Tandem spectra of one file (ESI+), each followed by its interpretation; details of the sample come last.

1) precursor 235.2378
(118.1228,100.0) = C6H16NO+
(132.1384,5.3) = C7H18NO+
-> Ion formula C12H31N2O2+; adduct and structure open. This scan alone may not settle the call. Elutes at 79.9 min.

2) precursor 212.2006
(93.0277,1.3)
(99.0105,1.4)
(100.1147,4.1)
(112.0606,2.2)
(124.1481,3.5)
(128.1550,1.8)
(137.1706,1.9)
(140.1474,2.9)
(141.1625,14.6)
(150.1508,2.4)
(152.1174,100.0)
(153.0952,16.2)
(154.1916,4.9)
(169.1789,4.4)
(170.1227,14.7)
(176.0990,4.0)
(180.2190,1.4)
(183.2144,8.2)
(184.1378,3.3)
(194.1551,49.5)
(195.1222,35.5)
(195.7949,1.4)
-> Best ion formula, uncertain: C13H26NO+. Much of the strong signal is not assigned to this ion. Elutes at 79.9 min.

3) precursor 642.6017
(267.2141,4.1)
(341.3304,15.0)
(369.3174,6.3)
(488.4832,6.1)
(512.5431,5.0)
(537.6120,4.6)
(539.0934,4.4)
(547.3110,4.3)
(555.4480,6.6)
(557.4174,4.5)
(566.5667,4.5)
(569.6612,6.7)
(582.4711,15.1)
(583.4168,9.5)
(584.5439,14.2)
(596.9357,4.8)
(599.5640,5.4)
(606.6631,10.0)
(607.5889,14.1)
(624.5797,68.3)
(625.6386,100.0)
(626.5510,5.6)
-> Best ion formula, uncertain: C39H80NO5+. Elutes at 80.0 min.

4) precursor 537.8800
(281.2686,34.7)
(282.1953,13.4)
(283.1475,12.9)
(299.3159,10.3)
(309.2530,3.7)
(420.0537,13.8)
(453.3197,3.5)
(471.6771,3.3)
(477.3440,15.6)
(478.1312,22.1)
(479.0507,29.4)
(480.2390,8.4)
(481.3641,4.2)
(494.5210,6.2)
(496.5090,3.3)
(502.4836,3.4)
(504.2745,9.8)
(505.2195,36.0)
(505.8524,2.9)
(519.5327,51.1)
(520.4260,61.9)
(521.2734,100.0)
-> Likely inorganic or metal-containing ion. This scan alone may not settle the call. Elutes at 80.1 min.

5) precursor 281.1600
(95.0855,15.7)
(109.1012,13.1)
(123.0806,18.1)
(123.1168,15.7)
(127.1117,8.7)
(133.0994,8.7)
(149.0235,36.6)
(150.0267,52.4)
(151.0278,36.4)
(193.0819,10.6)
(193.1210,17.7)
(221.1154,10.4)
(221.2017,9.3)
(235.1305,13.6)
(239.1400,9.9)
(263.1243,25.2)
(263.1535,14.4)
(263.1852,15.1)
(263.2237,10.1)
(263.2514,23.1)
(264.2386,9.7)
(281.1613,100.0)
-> No annotation. Elutes at 80.1 min.

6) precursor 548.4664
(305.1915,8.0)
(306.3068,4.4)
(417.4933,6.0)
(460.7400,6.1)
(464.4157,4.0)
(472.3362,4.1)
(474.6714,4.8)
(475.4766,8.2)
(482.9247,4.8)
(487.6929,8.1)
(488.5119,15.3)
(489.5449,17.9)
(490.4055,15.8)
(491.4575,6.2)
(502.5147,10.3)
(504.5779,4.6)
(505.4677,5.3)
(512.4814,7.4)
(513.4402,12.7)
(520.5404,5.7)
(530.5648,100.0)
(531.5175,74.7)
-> Best ion formula, uncertain: C34H62NO4+. This scan alone may not settle the call. Elutes at 80.2 min.

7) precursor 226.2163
(94.0654,0.9) = C6H8N+
(98.0965,3.5) = C6H12N+
(100.0757,0.8) = C5H10NO+
(100.1121,4.0) = C6H14N+
(123.1167,0.7) = C9H15+
(124.1123,0.6) = C8H14N+
(127.1118,1.3) = C8H15O+ (loss of C6H13N)
(138.1275,0.5)
(141.1272,1.0) = C9H17O+ (loss of C5H11N)
(142.1226,1.0) = C8H16NO+ (loss of C6H12)
(164.1435,1.0) = C11H18N+ (loss of C3H10O)
(166.1216,0.6)
(166.1589,13.4) = C11H20N+ (loss of C3H8O)
(167.1540,2.2)
(168.1383,1.0) = C10H18NO+ (loss of C4H10)
(169.1587,0.7)
(208.1320,0.5)
(208.1692,1.8)
(226.2164,100.0) = C14H28NO+ (precursor)
-> C14H28NO+; most likely C14H27NO as [M+H]+. No structure assigned. Elutes at 80.2 min.

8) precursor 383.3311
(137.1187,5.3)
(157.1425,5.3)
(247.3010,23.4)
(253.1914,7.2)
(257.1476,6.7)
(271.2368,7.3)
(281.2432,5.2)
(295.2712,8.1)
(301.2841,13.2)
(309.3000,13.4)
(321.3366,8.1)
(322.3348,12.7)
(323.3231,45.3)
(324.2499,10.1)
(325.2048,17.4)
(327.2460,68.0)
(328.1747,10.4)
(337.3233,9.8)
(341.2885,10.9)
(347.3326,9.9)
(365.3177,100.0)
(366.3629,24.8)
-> Best ion formula, uncertain: C27H43O+. Elutes at 80.3 min.

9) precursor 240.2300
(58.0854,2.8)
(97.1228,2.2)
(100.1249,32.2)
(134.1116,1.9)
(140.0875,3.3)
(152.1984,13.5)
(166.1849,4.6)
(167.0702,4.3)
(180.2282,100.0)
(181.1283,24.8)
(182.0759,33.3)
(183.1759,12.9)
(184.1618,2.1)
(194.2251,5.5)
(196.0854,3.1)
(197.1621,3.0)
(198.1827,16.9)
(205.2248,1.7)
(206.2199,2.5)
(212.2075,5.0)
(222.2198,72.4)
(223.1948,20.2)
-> Neutral losses: H2O to 222.2198, C3H6 to 198.1827. Elutes at 80.3 min.

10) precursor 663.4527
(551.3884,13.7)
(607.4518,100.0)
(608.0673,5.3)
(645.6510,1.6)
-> Ion formula C42H64O4P+; adduct and structure open. This scan alone may not settle the call. Much of the strong signal is not assigned to this ion. Elutes at 80.3 min.

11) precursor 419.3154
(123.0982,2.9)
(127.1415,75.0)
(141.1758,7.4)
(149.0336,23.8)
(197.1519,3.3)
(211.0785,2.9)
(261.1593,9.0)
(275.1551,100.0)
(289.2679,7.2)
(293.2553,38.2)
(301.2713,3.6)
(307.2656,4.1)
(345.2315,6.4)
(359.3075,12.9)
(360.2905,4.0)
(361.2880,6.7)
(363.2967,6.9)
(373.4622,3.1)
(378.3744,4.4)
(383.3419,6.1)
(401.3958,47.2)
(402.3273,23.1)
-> Best ion formula, uncertain: C26H43O4+. This scan alone may not settle the call. Much of the strong signal is not assigned to this ion. Elutes at 80.4 min.

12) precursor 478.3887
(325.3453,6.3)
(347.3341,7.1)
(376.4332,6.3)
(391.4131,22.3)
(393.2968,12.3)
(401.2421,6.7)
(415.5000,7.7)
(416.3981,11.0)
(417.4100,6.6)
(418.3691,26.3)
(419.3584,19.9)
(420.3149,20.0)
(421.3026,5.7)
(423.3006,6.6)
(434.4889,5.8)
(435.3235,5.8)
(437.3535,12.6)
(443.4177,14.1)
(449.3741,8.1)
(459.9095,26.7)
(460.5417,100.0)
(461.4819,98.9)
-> Best ion formula, uncertain: C29H52NO4+. Elutes at 80.4 min.

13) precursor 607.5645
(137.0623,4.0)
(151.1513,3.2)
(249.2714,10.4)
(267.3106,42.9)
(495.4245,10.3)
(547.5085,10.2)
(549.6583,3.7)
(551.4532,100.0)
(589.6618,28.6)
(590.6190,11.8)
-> Ion formula C39H75O4+; adduct and structure open. This scan alone may not settle the call. Elutes at 80.5 min.

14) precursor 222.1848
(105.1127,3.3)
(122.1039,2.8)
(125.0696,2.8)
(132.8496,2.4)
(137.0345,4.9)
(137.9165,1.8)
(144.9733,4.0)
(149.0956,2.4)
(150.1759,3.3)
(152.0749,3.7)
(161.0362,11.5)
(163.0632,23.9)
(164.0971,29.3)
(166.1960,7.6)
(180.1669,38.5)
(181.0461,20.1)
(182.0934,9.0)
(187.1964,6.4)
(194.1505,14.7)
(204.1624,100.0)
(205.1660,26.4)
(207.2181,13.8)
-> Best ion formula, uncertain: C14H24NO+. Much of the strong signal is not assigned to this ion. Elutes at 80.6 min.

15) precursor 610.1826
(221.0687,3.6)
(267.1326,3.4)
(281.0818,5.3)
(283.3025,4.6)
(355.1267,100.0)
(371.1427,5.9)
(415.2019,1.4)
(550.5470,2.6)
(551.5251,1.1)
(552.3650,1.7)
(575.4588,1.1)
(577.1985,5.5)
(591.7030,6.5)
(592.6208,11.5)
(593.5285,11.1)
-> Likely siloxane background ion. This scan alone may not settle the call. Elutes at 80.7 min.

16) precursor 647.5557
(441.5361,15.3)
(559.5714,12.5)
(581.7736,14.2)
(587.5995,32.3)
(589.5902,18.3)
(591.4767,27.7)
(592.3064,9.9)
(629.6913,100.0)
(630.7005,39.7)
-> Ion formula C39H76NaO5+; adduct and structure open. This scan alone may not settle the call. Elutes at 80.8 min.

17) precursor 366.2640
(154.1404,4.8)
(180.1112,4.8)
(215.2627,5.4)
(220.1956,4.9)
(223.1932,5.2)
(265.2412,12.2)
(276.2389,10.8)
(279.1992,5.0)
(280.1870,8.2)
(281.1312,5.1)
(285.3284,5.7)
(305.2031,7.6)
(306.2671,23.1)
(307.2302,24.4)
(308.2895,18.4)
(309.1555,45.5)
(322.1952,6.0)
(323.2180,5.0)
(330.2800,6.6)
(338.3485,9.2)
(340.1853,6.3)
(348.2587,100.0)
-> Best ion formula, uncertain: C21H36NO4+. Elutes at 80.8 min.

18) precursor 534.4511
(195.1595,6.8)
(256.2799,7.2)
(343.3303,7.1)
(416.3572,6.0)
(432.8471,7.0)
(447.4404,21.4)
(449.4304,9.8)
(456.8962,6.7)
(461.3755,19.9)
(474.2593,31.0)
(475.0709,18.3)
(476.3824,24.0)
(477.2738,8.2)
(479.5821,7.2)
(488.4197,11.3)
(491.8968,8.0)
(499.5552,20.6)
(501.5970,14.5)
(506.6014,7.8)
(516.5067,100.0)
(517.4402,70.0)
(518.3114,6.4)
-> Best ion formula, uncertain: C33H60NO4+. This scan alone may not settle the call. Elutes at 80.8 min.

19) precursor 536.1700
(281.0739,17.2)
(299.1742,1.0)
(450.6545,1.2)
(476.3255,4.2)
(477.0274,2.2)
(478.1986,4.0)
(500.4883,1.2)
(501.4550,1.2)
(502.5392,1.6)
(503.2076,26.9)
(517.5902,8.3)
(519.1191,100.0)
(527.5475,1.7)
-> Likely siloxane background ion. This scan alone may not settle the call. Elutes at 80.9 min.

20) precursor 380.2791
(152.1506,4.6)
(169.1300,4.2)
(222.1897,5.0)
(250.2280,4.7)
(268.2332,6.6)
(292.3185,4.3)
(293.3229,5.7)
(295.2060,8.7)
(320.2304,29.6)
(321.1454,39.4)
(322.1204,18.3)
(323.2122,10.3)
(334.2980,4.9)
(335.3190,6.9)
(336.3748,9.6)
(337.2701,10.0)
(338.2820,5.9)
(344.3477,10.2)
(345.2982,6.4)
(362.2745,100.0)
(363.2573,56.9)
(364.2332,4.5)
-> Best ion formula, uncertain: C22H38NO4+. Much of the strong signal is not assigned to this ion. Elutes at 80.9 min.

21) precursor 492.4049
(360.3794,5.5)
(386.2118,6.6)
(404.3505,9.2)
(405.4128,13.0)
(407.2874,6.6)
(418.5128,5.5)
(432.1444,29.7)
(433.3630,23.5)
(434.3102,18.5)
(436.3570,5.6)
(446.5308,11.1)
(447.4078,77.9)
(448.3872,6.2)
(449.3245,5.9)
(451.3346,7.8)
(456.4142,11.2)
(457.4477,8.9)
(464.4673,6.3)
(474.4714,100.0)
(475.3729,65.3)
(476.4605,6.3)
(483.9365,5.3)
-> Best ion formula, uncertain: C30H54NO4+. Elutes at 80.9 min.

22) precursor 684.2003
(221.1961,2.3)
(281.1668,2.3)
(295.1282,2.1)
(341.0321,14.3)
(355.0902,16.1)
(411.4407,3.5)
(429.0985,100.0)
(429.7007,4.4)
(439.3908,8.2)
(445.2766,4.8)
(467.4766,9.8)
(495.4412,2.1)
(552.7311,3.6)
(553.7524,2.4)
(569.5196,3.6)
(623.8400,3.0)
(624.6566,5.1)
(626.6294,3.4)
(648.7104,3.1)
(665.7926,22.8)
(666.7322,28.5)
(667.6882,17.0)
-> Likely siloxane background ion. This scan alone may not settle the call. Elutes at 81.0 min.

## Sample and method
Organism: Mus musculus; MERS coronavirus
Acquired on: LTQ Orbitrap Velos
Study design: Lipidomics of lungs from hDPP4 transgenic mice infected with mouse-adapted icMERS-CoV at two doses, compared with mock-infected controls, sampled on days 2, 4 and 7. The study is part of a multi-omics compendium of host responses to viral infection.
Sample metadata: material: lung; treatment: icMERS-CoV MA1 infection, 5x10^4 pfu; method: lipidomics LC-MS/MS positive mode, LTQ Orbitrap Velos, HSS T3; strain: C57BL/6J-hDPP4; dose: 5x10^4 pfu; time: day 7
Data set: Mouse lung lipidome response to an icMERS coronavirus MM001
Tags: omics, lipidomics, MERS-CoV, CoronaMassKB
